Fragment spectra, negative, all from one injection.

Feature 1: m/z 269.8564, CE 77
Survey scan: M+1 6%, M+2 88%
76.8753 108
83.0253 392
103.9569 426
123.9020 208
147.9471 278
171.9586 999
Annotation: Likely inorganic or metal-containing ion. Confidence 0.80. Observed at 14.1 min.

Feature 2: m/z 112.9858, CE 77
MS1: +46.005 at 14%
45.9030 95
68.9959 999 CF3- (loss of CO2)
69.0348 126
74.9680 120
Annotation: [M-H]- of C2HF3O2; best candidate, uncertain: Trifluoroacetic acid, O=C(O)C(F)(F)F. Confidence 0.65. Observed at 14.0 min.
Chance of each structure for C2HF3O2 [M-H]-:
  Trifluoroacetic acid, O=C(O)C(F)(F)F 0.65
  not listed 0.35

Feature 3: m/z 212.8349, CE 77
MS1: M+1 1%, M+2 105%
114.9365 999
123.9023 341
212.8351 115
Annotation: Likely inorganic or metal-containing ion. Confidence 0.65. Observed at 14.3 min.

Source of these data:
Instrument: Thermo Orbitrap Exploris 240
Sample: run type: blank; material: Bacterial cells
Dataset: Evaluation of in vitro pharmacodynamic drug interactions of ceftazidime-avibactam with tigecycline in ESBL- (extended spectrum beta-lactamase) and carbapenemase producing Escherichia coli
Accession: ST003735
